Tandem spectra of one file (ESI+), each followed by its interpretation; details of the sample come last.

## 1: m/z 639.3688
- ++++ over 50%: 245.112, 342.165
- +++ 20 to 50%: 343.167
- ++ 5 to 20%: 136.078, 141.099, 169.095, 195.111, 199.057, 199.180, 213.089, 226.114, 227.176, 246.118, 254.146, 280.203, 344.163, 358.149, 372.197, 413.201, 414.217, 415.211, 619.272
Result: Ion C30H51N6O9+, likely [M+H]+ of C30H50N6O9; structure open. Class: Polypeptides. A better scan would help confirm this. Confidence 0.90. Retention time: 203 s.

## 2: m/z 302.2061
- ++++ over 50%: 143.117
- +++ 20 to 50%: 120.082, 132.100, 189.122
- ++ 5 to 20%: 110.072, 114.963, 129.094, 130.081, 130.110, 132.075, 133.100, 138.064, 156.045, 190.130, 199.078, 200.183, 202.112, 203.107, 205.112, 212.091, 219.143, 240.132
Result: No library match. Tentative formulas, best first: C14H28N3O4+, score 0.16. Retention time: 206 s.

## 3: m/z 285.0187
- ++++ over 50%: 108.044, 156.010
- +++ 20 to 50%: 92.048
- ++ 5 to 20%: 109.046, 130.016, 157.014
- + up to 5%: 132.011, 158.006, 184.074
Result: Likely Sulfachloropyridazine, Nc1ccc(S(=O)(=O)Nc2ccc(Cl)nn2)cc1 (C10H9ClN4O2S, [M+H]+). Class: Benzene and substituted derivatives. Confidence 0.90. Retention time: 212 s.
Chance of each structure for C10H9ClN4O2S [M+H]+: Sulfachloropyridazine, Nc1ccc(S(=O)(=O)Nc2ccc(Cl)nn2)cc1, p=90%; Sulfaclozine, Nc1ccc(S(=O)(=O)Nc2cncc(Cl)n2)cc1, p=4%; none of these, p=6%

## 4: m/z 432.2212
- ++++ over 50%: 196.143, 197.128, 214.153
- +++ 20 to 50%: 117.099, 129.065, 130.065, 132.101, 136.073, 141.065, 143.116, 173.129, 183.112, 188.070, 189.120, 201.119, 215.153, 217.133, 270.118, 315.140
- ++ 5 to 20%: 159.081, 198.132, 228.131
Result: Tentative composition C21H30N5O5+. A better scan would help confirm this. Confidence 0.71. Retention time: 213 s.

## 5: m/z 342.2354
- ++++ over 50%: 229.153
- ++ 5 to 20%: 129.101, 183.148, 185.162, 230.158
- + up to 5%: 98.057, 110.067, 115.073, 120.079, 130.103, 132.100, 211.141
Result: [M+H]+ of C17H31N3O4; a weak lead is diprotin A, CCC(C)C(N)C(=O)N1CCCC1C(=O)NC(C(=O)O)C(C)CC or something close to it. Confidence 0.56. Retention time: 215 s.
Chance of each structure for C17H31N3O4 [M+H]+: diprotin A, CCC(C)C(N)C(=O)N1CCCC1C(=O)NC(C(=O)O)C(C)CC, p=24%; none of these, p=76%

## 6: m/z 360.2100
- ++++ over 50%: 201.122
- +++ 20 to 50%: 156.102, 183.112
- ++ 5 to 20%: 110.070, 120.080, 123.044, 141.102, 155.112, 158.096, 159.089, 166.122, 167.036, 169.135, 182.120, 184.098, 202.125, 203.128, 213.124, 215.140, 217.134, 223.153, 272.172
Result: Tentative composition C16H30N3O6+. A better scan would help confirm this. Confidence 0.80. Retention time: 221 s.

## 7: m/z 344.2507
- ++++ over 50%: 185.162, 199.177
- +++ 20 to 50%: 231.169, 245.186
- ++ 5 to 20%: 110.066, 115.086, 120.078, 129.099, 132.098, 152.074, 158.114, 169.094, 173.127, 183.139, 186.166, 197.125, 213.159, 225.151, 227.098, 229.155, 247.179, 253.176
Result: Tentative composition C17H34N3O4+. A better scan would help confirm this. Confidence 0.76. Retention time: 225 s.
Chance of each structure for C17H33N3O4 [M+H]+: Val-Ile-Ile, CCC(C)C(NC(=O)C(NC(=O)C(N)C(C)C)C(C)CC)C(=O)O, p=25%; Val-Leu-Ile, CCC(C)C(NC(=O)C(CC(C)C)NC(=O)C(N)C(C)C)C(=O)O, p=12%; Val-Ile-Leu, CCC(C)C(NC(=O)C(N)C(C)C)C(=O)NC(CC(C)C)C(=O)O, p=4%; none of these, p=59%

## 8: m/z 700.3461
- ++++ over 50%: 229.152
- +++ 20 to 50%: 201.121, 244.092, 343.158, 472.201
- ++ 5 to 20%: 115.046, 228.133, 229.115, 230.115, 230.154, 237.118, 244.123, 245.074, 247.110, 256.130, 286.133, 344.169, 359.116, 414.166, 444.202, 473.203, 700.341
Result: Tentative composition C30H50N7O12+. Confidence 0.69. Retention time: 225 s.

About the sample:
Organisms in the study include: Homo sapiens, Rattus norvegicus
Acquired on: maXis
Preparation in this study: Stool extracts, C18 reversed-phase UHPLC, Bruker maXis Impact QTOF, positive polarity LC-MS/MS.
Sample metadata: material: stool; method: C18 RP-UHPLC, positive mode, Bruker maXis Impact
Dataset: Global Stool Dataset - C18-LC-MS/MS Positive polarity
